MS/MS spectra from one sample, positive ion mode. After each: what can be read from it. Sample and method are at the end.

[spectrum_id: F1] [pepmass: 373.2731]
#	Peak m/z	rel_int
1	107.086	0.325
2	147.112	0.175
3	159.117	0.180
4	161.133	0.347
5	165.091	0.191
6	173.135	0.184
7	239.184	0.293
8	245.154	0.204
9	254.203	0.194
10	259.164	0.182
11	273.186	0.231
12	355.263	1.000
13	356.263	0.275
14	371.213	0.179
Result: Composition C24H37O3+; not identified further. Some main peaks are unassigned, so the spectrum may be mixed. Elutes at 430 s.

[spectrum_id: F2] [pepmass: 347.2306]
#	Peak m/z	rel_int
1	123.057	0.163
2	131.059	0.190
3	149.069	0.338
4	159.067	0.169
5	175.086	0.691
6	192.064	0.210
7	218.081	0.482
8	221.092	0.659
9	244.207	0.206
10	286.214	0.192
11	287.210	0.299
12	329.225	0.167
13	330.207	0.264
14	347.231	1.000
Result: Best ion formula, uncertain: C20H31N2O3+. This scan alone may not settle the call. Elutes at 425 s.

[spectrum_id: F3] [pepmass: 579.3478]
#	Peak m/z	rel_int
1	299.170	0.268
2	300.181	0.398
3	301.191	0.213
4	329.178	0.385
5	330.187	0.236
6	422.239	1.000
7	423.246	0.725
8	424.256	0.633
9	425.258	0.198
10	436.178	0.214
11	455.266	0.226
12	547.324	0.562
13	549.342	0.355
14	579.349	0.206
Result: Precursor loses CH2O to 549.342, CH4O to 547.324. Elutes at 366 s.

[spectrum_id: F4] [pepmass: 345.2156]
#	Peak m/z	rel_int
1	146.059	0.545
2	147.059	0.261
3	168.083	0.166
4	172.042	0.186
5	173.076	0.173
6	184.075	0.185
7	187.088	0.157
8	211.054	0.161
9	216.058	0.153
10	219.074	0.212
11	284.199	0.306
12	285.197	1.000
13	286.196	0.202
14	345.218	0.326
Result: Best ion formula, uncertain: C20H29N2O3+. This scan alone may not settle the call. Elutes at 437 s.

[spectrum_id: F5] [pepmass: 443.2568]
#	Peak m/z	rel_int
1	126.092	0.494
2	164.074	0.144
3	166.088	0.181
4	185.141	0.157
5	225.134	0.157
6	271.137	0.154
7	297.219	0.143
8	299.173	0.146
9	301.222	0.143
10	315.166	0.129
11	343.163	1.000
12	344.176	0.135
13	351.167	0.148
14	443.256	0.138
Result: Candidate ion formulas, none certain: C22H39N2O5S+ 0.09. Elutes at 378 s.

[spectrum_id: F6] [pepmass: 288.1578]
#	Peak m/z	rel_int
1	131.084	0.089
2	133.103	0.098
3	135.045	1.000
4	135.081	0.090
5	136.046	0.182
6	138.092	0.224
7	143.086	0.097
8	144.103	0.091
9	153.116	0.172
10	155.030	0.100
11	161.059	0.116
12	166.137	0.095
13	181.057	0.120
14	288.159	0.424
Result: [M+H]+ of C17H21NO3; best candidate, uncertain: Piperanine, O=C(C=CCCc1ccc2c(c1)OCO2)N1CCCCC1. Class: Benzodioxoles. Elutes at 447 s.
Candidates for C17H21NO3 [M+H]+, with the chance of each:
Piperanine, O=C(C=CCCc1ccc2c(c1)OCO2)N1CCCCC1: 56%
something else: 44%
Fragment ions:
135.045 C8H7O2+ (C9H15NO lost)
135.081 C9H11O+ (C8H11NO2 lost)
138.092 C8H12NO+ (C9H10O2 lost)
143.086 C11H11+ (C6H11NO3 lost)
144.103 C7H14NO2+ (C10H8O lost)
161.059 C10H9O2+ (C7H13NO lost)
288.159 C17H22NO3+ (precursor)

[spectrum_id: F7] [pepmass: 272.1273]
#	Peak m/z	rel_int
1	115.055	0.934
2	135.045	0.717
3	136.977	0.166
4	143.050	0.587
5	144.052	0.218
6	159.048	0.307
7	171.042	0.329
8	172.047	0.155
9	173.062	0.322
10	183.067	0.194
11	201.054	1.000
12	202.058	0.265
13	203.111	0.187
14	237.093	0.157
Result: [M+H]+ of C16H17NO3; best candidate, uncertain: Piperyline, O=C(C=CC=Cc1ccc2c(c1)OCO2)N1CCCC1. Some main peaks are unassigned, so the spectrum may be mixed. Elutes at 415 s.

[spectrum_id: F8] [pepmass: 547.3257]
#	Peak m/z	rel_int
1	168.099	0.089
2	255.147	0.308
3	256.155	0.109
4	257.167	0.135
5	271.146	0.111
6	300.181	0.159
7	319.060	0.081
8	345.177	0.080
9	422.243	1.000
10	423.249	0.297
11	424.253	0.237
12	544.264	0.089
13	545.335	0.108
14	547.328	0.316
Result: C32H43N4O4+; most likely C32H42N4O4 as [M+H]+. No structure assigned. Class: Tetrapyrroles and derivatives. This scan alone may not settle the call. Elutes at 410 s.
Fragment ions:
168.099 C4H14N3O4+
256.155 C13H22NO4+
271.146 C16H19N2O2+
300.181 C13H24N4O4+•
422.243 C25H32N3O3+ (C7H11NO lost)
424.253 C29H32N2O+•
547.328 C32H43N4O4+ (precursor)

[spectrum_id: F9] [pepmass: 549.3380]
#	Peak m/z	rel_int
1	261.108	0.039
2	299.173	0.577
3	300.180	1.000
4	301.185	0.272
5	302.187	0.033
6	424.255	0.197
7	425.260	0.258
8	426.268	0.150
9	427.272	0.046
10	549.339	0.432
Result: Best ion formula, uncertain: C32H43N4O4+. The selected precursor is its M+2 isotope peak. Elutes at 361 s.

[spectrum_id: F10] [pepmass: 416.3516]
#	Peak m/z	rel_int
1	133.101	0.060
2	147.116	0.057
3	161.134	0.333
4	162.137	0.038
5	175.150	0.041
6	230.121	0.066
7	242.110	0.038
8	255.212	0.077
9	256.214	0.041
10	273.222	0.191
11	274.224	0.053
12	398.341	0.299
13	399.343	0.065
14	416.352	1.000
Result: [M+H]+ of C27H45NO2; best candidate, uncertain: Tomatidine, CC1CCC2(NC1)OC1CC3C4CCC5CC(O)CCC5(C)C4CCC3(C)C1C2C. Elutes at 406 s.
Candidates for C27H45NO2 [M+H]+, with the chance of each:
Tomatidine, CC1CCC2(NC1)OC1CC3C4CCC5CC(O)CCC5(C)C4CCC3(C)C1C2C: 56%
Teinemine, CC1CCC(C(C)C2C(O)CC3C4CC=C5CC(O)CCC5(C)C4CCC32C)NC1: 10%
C=C(CN)CCC1OC2CC3C4CCC5CC(O)CCC5(C)C4CCC3(C)C2C1C: 4%
something else: 30%
Fragment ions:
133.101 C10H13+
147.116 C11H15+
161.134 C12H17+
255.212 C19H27+ (C8H19NO2 lost)
273.222 C19H29O+ (C8H17NO lost)
398.341 C27H44NO+ (H2O lost)
416.352 C27H46NO2+ (precursor)

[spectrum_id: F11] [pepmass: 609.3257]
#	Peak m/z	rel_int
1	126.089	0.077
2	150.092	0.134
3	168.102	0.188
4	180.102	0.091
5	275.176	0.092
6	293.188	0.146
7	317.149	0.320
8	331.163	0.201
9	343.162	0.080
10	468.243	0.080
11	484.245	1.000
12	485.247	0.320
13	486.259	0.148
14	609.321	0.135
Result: C33H45N4O7+; most likely C33H44N4O7 as [M+H]+. No structure assigned. Class: Tetrapyrroles and derivatives. This scan alone may not settle the call. Elutes at 399 s.
Candidates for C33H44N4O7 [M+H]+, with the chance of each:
CCC1=C(C)C(Cc2[nH]c(Cc3[nH]c(CC4NC(=O)C(C)=C4CCO)c(C)c3CCC(=O)O)c(CCC(=O)O)c2C)NC1=O: 11%
something else: 89%
Fragment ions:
150.092 C9H12NO+
168.102 C9H14NO2+
180.102 C10H14NO2+
275.176 C16H23N2O2+
293.188 C16H25N2O3+
317.149 C17H21N2O4+
331.163 C13H23N4O6+
343.162 C14H23N4O6+
486.259 C26H36N3O6+ (C7H9NO lost)

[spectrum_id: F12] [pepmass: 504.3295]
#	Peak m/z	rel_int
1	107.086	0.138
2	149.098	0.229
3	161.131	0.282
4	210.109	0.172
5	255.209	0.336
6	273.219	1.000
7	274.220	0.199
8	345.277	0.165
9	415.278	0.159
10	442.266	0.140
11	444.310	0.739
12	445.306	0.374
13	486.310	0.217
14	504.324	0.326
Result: Best ion formula, uncertain: C29H46NO6+. This scan alone may not settle the call. Elutes at 383 s.

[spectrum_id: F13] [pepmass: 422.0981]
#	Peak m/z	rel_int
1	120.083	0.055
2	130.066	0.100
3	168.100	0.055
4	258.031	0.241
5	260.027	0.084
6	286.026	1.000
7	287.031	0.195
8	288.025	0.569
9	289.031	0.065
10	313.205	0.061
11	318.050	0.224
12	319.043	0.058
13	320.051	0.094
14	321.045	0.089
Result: Likely O-Des[2-aminoethyl]-O-carboxymethyl dehydroamlodipine, CCOC(=O)c1c(COCC(=O)O)nc(C)c(C(=O)OC)c1-c1ccccc1Cl (C20H20ClNO7, [M+H]+). Class: Benzene and substituted derivatives. Elutes at 414 s.
Candidates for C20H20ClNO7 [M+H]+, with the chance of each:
O-Des[2-aminoethyl]-O-carboxymethyl dehydroamlodipine, CCOC(=O)c1c(COCC(=O)O)nc(C)c(C(=O)OC)c1-c1ccccc1Cl: 83%
something else: 17%
Fragment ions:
130.066 C9H8N+
258.031 C14H9ClNO2+ (C6H12O5 lost)
286.026 C15H9ClNO3+ (C5H12O4 lost)
288.025 C14H8O7+•
318.050 C13H15ClO7+•

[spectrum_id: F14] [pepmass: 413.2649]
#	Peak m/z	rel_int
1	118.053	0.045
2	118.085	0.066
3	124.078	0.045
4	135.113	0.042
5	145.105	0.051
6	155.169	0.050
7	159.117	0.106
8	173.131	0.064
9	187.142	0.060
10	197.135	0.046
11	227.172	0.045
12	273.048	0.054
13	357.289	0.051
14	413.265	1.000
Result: Best ion formula, uncertain: C24H38NaO4+. This scan alone may not settle the call. Elutes at 444 s.

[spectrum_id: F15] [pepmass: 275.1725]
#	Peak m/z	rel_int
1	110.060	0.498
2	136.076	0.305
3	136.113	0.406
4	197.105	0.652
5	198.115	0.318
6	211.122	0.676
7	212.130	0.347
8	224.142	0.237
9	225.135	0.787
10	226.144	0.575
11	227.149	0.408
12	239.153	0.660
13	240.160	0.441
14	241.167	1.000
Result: Precursor loses 2 H2O to 239.153. Fragments with one fitting formula: 136.113 C9H14N+. Elutes at 363 s.

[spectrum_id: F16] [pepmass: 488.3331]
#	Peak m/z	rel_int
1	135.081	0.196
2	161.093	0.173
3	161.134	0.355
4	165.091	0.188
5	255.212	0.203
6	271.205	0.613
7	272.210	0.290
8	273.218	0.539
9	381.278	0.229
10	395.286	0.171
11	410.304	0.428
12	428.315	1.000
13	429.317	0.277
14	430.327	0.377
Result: Tentatively CC(=O)OC1CCC2(C)C(CCC3C2CCC2(C)C3CC3OC4(OCC(C)CC4=NO)C(C)C32)C1 or a related isomer (C29H45NO5, [M+H]+). Class: Steroids and steroid derivatives. Elutes at 385 s.
Candidates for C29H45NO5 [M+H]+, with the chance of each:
CC(=O)OC1CCC2(C)C(CCC3C2CCC2(C)C3CC3OC4(OCC(C)CC4=NO)C(C)C32)C1: 16%
CC(=O)OC1CCC2(C)C(CCC3C2CCC2(C)C3CC3OC4(CC(C)CO4)C(=NO)C(C)C32)C1: 4%
something else: 80%
Fragment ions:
135.081 C9H11O+
161.134 C12H17+
165.091 C10H13O2+
255.212 C19H27+
271.205 C19H27O+
381.278 C26H37O2+ (C3H9NO3 lost)
428.315 C27H42NO3+ (C2H4O2 lost)

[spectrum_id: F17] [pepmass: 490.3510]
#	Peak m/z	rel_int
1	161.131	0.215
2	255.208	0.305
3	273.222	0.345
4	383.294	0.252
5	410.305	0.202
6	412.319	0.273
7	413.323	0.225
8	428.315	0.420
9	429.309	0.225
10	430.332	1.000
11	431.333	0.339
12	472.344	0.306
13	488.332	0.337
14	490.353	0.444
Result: C29H48NO5+; most likely C29H47NO5 as [M+H]+. No structure assigned. Elutes at 401 s.
Candidates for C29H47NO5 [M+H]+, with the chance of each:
CC(=O)OC1CC(CO)CNC12OC1CC3C4CCC5CC(O)CCC5(C)C4CCC3(C)C1C2C (in silico): 10%
CC(=O)OC1CCC2(C)C(CCC3C2CCC2(C)C3CC3OC4(NCC(CO)CC4O)C(C)C32)C1 (in silico): 3%
something else: 87%
Fragment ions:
273.222 C19H29O+
383.294 C26H39O2+ (C3H9NO3 lost)
410.305 C27H40NO2+ (C2H8O3 lost)
428.315 C27H42NO3+ (C2H6O2 lost)
430.332 C27H44NO3+ (C2H4O2 lost)
472.344 C29H46NO4+ (H2O lost)
490.353 C29H48NO5+ (precursor)

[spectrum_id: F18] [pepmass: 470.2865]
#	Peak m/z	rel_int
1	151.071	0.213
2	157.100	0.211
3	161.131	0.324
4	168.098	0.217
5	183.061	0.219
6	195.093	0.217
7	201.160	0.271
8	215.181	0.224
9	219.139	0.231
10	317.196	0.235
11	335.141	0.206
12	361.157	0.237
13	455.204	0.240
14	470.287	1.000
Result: Composition C26H41NNaO5+; not identified further. This ion alone may not settle the call. Elutes at 415 s.

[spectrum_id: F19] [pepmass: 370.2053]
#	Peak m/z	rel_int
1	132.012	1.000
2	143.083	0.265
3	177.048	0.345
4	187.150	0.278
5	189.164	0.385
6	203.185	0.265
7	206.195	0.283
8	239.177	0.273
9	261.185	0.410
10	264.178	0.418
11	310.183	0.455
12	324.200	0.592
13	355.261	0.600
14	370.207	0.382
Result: Best ion formula, uncertain: C19H32NO4S+. This scan alone may not settle the call. Elutes at 430 s.

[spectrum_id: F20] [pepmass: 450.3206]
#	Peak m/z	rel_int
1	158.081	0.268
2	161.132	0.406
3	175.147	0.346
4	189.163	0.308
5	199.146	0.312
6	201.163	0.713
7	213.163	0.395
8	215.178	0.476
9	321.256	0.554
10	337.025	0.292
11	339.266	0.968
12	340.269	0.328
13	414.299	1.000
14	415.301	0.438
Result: Likely Glycoursodeoxycholic acid, CC(CCC(=O)NCC(=O)O)C1CCC2C3C(O)CC4CC(O)CCC4(C)C3CCC12C (C26H43NO5, [M+H]+). Elutes at 438 s.
Candidates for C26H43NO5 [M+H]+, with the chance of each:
Glycoursodeoxycholic acid, CC(CCC(=O)NCC(=O)O)C1CCC2C3C(O)CC4CC(O)CCC4(C)C3CCC12C: 82%
glycodeoxycholic acid, CC(CCC(=O)NCC(=O)O)C1CCC2C3CCC4CC(O)CCC4(C)C3CC(O)C12C: 3%
something else: 15%
Fragment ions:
158.081 C7H12NO3+ from *C(C)CCC(=O)NCC(=O)O
161.132 C12H17+
175.147 C13H19+
189.163 C14H21+
201.163 C15H21+
213.163 C16H21+
414.299 C26H40NO3+ (2 H2O lost)

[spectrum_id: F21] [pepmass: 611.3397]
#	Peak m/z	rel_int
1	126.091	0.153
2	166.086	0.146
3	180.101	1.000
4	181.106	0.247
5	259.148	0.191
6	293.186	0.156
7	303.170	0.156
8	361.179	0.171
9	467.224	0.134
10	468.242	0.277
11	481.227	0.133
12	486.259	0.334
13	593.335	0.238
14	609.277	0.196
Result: C33H47N4O7+; most likely C33H46N4O7 as [M+H]+. No structure assigned. Class: Tetrapyrroles and derivatives. This scan alone may not settle the call. Elutes at 381 s.
Fragment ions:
126.091 C7H12NO+
166.086 C9H12NO2+
259.148 C20H19+
293.186 C16H25N2O3+
303.170 C17H23N2O3+
361.179 C24H25O3+
467.224 C31H31O4+ (C2H16N4O3 lost)
481.227 C31H31NO4+•
486.259 C26H36N3O6+ (C7H11NO lost)
593.335 C33H45N4O6+ (H2O lost)

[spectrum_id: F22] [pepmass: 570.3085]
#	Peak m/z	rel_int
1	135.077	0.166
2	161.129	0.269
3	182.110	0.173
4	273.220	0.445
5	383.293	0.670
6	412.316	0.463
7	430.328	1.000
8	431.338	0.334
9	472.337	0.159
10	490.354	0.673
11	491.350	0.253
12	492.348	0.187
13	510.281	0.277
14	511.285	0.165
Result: Best ion formula, uncertain: C29H48NO8S+. Elutes at 383 s.
Fragment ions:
182.110 C14H14+•
383.293 C26H39O2+ (C3H9NO6S lost)
490.354 C29H48NO5+ (SO3 lost)
492.348 C29H48O6+•

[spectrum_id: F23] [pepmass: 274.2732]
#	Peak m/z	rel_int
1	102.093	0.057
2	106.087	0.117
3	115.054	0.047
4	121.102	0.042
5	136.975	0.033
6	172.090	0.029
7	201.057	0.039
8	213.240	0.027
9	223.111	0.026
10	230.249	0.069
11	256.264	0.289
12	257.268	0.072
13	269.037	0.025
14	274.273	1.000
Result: Composition C16H36NO2+; not identified further. Elutes at 420 s.
Candidates, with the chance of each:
Palmitic acid, CCCCCCCCCCCCCCCC(=O)O as [M+NH4]+: 22%
Lauryldiethanolamine, CCCCCCCCCCCCN(CCO)CCO as [M+H]+: 7%
something else: 71%
Fragment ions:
106.087 C4H12NO2+ (C12H24 lost)
121.102 C9H13+ (C7H23NO2 lost)
230.249 C14H32NO+ (C2H4O lost)
256.264 C16H34NO+ (H2O lost)
274.273 C16H36NO2+ (precursor)

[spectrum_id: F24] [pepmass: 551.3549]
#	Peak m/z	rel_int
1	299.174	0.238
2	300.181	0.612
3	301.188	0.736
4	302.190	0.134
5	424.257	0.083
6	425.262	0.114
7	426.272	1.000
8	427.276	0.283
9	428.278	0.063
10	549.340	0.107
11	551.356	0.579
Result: Best ion formula, uncertain: C32H47N4O4+. Elutes at 369 s.
Fragment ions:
299.174 C13H23N4O4+
300.181 C13H24N4O4+•
301.188 C13H25N4O4+
424.257 C25H34N3O3+ (C7H13NO lost)
425.262 C29H33N2O+ (C3H14N2O3 lost)
551.356 C32H47N4O4+ (precursor)

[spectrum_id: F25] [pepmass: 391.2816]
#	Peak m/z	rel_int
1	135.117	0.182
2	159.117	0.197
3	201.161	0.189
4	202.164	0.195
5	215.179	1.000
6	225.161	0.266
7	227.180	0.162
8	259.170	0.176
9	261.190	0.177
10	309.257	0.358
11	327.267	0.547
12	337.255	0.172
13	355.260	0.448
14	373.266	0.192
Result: C24H39O4+; most likely C24H38O4 as [M+H]+. No structure assigned. Class: Steroids and steroid derivatives. Elutes at 443 s.
Candidates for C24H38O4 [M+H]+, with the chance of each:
3alpha,12beta-Dihydroxy-5beta-chol-9(11)-en-24-oic Acid, CC(CCC(=O)O)C1CCC2C3CCC4CC(O)CCC4(C)C3=CC(O)C12C: 30%
7beta-Hydroxy-12-oxo-5beta-cholan-24-oic Acid, CC(CCC(=O)O)C1CCC2C3C(O)CC4CCCCC4(C)C3CC(=O)C12C: 8%
3a,7k-chenodeoxy-cholic-acid, CC(CCC(=O)O)C1CCC2C3C(=O)CC4CC(O)CCC4(C)C3CCC12C: 5%
CC(CC(O)C(=O)O)C1CCC2C3CCC4CCCCC4(C)C3CC(=O)C12C: 4%
something else: 53%
Fragment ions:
135.117 C10H15+
159.117 C12H15+
215.179 C16H23+ (C8H16O4 lost)
227.180 C17H23+ (C7H16O4 lost)
259.170 C17H23O2+ (C7H16O2 lost)
309.257 C23H33+ (CH6O4 lost)
327.267 C23H35O+ (CH2O2 + H2O lost)
337.255 C24H33O+ (3 H2O lost)

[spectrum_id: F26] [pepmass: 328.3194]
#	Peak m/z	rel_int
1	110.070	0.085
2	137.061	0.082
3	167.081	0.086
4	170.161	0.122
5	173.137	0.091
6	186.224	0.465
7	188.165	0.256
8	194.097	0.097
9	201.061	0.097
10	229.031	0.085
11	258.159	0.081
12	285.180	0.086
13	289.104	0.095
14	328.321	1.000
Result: Composition C20H42NO2+; not identified further. This scan alone may not settle the call. Elutes at 440 s.

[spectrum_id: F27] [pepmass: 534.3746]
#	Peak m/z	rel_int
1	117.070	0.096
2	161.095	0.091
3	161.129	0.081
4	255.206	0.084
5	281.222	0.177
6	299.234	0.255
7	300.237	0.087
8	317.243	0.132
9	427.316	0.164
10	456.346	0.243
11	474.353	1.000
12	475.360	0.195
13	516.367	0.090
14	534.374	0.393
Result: Best ion formula, uncertain: C31H52NO6+. This scan alone may not settle the call. Elutes at 371 s.

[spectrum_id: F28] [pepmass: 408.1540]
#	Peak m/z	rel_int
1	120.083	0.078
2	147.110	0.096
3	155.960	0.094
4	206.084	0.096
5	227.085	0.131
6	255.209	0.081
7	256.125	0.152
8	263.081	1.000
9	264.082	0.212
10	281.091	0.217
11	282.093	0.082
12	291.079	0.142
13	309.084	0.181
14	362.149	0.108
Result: C22H22N3O5+; most likely C22H21N3O5 as [M+H]+. No structure assigned. This scan alone may not settle the call. Elutes at 425 s.
Candidates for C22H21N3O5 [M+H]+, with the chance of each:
CC(C)C(NC(=O)c1cc2c([nH]c3ccccc32)c(-c2ccc(CO)o2)n1)C(=O)O (in silico): 15%
something else: 85%
Fragment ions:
227.085 C18H11+ (C4H11N3O5 lost)
256.125 C20H16+•
263.081 C16H11N2O2+ (C6H11NO3 lost)
281.091 C16H13N2O3+ (C6H9NO2 lost)
362.149 C21H20N3O3+ (CH2O2 lost)

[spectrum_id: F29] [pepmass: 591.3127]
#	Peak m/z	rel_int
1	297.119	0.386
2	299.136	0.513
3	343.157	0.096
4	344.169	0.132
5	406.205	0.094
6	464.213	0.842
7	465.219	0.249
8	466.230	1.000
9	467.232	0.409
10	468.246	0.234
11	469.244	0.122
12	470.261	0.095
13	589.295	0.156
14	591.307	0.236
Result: Best ion formula, uncertain: C33H41N4O6+. The selected precursor is its M+2 isotope peak. Elutes at 363 s.

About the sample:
Source: Homo sapiens
Mass spectrometer: maXis
Study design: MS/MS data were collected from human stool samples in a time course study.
Material: stool
Method: maXis instrument, MS/MS
Study: Human Stool Study from Human Stool
